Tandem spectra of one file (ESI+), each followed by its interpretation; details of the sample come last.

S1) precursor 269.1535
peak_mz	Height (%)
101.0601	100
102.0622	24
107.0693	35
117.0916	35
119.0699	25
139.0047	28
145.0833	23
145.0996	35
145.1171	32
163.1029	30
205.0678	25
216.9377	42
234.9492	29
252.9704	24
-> Small ions: 119.0699 C5H11O3+, 107.0693 C4H11O3+. Formula: undetermined. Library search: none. tR 0.9 min.

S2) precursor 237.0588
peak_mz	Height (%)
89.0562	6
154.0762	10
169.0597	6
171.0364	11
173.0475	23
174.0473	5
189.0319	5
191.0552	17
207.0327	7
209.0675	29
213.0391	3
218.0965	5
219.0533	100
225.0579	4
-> Reads as metal adduct ion. Estimated probability 0.65. tR 0.9 min.

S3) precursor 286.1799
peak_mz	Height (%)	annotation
89.0615	10
95.0823	11
101.0546	10
128.0664	9
130.9754	13
136.0168	11
153.0697	13	C12H9+ (C6H15NO2 lost)
154.0580	13
163.0957	16
192.9163	13
208.1203	10
223.1243	10
259.0524	11
269.1566	100	C18H21O2+ (NH3 lost)
-> Tentative composition C18H24NO2+. Estimated probability 0.66. tR 1.0 min.
Candidates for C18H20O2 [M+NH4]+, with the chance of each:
- Equilin, CC12CCC3C(=CCc4cc(O)ccc43)C1CCC2=O (0.26)
- other (0.74)

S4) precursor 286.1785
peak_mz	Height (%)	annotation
133.0897	21
145.0870	15
151.1013	13
158.1180	13	C8H16NO2+ (C10H8 lost)
163.1017	28
183.1080	11
205.0136	11
207.1199	12
223.1482	21	C17H19+ (CH5NO2 lost)
228.0220	11
241.0301	16
269.1544	100	C18H21O2+ (NH3 lost)
270.1599	63
271.1606	13
-> Tentative composition C18H24NO2+. A better scan would help confirm this. Estimated probability 0.66. tR 1.0 min.
Candidates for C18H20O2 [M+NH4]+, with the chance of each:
- Equilin, CC12CCC3C(=CCc4cc(O)ccc43)C1CCC2=O (0.14)
- other (0.86)

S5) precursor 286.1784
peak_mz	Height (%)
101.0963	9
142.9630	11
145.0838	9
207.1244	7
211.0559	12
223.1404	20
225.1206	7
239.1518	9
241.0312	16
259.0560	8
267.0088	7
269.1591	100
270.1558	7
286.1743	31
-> Tentative composition C18H24NO2+. A better scan would help confirm this. Some main peaks are unassigned, so the spectrum may be mixed. tR 1.0 min.

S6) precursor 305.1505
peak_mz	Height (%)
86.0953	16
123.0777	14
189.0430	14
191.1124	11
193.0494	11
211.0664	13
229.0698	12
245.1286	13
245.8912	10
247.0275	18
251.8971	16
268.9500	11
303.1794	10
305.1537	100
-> Neutral losses: C2H4O2 to 245.1286. Small ions: 86.0953 C5H12N+. Often a marker: 86.0953 (leucine or isoleucine immonium); isomers are possible. Formula: undetermined. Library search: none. tR 1.0 min.

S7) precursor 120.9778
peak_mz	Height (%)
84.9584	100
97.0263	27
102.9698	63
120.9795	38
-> Reads as inorganic or metal-containing ion. Estimated probability 0.80. tR 1.0 min.

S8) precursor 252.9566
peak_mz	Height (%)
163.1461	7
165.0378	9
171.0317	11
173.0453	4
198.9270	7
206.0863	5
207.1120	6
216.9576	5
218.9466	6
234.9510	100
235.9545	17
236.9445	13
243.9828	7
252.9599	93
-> Reads as inorganic or metal-containing ion. Estimated probability 0.80. tR 1.1 min.

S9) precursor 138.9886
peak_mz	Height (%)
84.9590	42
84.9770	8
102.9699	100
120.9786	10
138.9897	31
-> Tentative composition C3H7O2S2+. A better scan would help confirm this. tR 1.1 min.

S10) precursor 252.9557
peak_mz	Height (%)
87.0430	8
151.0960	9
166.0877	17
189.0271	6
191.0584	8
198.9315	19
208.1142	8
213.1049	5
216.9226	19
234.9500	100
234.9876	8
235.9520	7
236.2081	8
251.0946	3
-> Reads as inorganic or metal-containing ion. A better scan would help confirm this. Estimated probability 0.72. tR 1.1 min.

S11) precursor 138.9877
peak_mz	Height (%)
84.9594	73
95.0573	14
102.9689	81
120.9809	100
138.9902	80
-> Reads as inorganic or metal-containing ion. A better scan would help confirm this. Estimated probability 0.78. tR 1.2 min.

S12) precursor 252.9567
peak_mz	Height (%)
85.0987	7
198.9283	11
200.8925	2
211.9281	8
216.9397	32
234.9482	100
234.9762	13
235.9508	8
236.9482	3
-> Reads as inorganic or metal-containing ion. Estimated probability 0.80. tR 1.2 min.

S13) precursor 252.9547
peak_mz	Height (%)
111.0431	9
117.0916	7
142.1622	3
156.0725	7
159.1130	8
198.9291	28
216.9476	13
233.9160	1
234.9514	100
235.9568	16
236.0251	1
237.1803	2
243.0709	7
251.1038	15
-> Reads as inorganic or metal-containing ion. A better scan would help confirm this. Estimated probability 0.76. tR 1.2 min.

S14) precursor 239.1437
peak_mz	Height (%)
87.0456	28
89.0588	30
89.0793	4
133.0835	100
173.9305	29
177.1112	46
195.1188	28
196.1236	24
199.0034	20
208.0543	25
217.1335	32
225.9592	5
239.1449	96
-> Small ions: 89.0588 C4H9O2+. Often a marker: 89.0588 (polyethylene glycol unit); isomers are possible. Formula: undetermined. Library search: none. tR 1.2 min.

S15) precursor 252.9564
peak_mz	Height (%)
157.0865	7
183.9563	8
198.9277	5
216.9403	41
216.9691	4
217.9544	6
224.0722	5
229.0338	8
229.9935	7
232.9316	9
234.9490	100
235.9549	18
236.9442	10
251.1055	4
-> Reads as inorganic or metal-containing ion. Estimated probability 0.80. tR 1.2 min.

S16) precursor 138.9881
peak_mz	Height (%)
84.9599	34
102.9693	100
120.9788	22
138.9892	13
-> Reads as inorganic or metal-containing ion. A better scan would help confirm this. Estimated probability 0.76. tR 1.2 min.

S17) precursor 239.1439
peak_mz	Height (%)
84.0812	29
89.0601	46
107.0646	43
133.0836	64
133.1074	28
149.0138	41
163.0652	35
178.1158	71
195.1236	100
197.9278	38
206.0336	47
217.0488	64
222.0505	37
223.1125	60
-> Small ions: 89.0601 C4H9O2+. Often a marker: 89.0601 (polyethylene glycol unit); isomers are possible. Formula: undetermined. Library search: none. tR 1.3 min.

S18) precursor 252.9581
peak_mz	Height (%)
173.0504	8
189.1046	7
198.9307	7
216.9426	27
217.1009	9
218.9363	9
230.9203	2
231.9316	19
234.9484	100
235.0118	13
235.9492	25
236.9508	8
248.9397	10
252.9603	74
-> Reads as inorganic or metal-containing ion. Estimated probability 0.80. tR 1.3 min.

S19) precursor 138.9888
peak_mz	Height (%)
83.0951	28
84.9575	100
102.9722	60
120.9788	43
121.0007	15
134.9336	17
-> Reads as inorganic or metal-containing ion. A better scan would help confirm this. Estimated probability 0.60. tR 1.3 min.

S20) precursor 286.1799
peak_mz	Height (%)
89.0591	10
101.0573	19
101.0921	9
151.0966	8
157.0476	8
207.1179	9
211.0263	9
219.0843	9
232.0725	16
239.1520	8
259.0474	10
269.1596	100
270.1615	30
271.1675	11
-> Tentative composition C18H24NO2+. A better scan would help confirm this. Some main peaks are unassigned, so the spectrum may be mixed. tR 1.3 min.

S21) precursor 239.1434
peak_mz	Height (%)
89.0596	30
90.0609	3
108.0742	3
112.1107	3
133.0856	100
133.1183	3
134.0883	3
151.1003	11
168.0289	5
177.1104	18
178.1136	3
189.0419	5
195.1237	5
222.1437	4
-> Small ions: 89.0596 C4H9O2+. Often a marker: 89.0596 (polyethylene glycol unit); isomers are possible. Formula candidates: C10H24O4P+ (score 0.11, explains 53%). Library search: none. tR 1.4 min.

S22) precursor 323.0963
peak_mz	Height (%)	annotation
185.9162	4
189.0411	12	C11H6N2Na+ (C5H10O4 lost)
205.0352	11
230.9166	5
235.0764	4	C16H11O2+ (H5N2NaO2 lost)
249.1357	4
251.0780	25	C13H12N2NaO2+ (C3H4O2 lost)
265.1375	5
277.0933	100	C15H14N2NaO2+ (CH2O2 lost)
278.1001	7
295.1055	22	C15H16N2NaO3+ (CO lost)
310.8997	5
321.1512	17
323.0965	7
-> Tentative composition C16H16N2NaO4+. Estimated probability 0.65. tR 1.4 min.

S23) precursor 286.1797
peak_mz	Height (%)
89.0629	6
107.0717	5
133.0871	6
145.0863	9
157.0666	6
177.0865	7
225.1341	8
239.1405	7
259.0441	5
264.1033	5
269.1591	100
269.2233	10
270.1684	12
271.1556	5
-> Tentative composition C18H24NO2+. A better scan would help confirm this. Some main peaks are unassigned, so the spectrum may be mixed. tR 1.4 min.

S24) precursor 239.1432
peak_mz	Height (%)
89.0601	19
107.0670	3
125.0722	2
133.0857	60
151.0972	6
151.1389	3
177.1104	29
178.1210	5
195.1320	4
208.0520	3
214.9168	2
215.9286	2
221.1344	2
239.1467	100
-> Small ions: 89.0601 C4H9O2+. Often a marker: 89.0601 (polyethylene glycol unit); isomers are possible. Formula candidates: C10H24O4P+ (score 0.43, explains 67%). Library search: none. tR 1.4 min.

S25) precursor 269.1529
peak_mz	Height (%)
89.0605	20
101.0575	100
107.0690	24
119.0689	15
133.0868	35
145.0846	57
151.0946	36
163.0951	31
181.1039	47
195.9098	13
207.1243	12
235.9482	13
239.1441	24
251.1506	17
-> Neutral losses: CH2O to 239.1441. Small ions: 119.0689 C5H11O3+, 107.0690 C4H11O3+, 89.0605 C4H9O2+. Often a marker: 89.0605 (polyethylene glycol unit); isomers are possible. Formula: undetermined. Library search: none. tR 1.5 min.

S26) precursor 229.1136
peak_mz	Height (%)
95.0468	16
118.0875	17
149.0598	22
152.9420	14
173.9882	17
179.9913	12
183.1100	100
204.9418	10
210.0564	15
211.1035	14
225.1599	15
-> Neutral losses: H2O to 211.1035. Formula: undetermined. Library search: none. tR 1.5 min.

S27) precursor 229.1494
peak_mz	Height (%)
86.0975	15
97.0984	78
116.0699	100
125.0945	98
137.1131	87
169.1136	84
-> Small ions: 86.0975 C5H12N+. Often a marker: 86.0975 (leucine or isoleucine immonium); isomers are possible. Formula: undetermined. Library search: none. tR 1.6 min.

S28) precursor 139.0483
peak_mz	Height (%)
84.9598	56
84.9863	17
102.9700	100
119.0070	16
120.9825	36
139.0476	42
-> Reads as inorganic or metal-containing ion. A better scan would help confirm this. Estimated probability 0.78. tR 1.6 min.

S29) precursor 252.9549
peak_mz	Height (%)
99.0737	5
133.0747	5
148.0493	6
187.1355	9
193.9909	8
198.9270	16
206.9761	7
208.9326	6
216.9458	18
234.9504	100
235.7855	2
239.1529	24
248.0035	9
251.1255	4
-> Reads as inorganic or metal-containing ion. Estimated probability 0.80. tR 1.7 min.

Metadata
Organism: Homo sapiens
Mass spectrometer: maXis
This injection: extract: ethanol-water 1:1; material: facial skin swab; clinical group: healthy; method: C18 reverse phase, ESI positive, maXis
Data set: Shiseido skin samples
MassIVE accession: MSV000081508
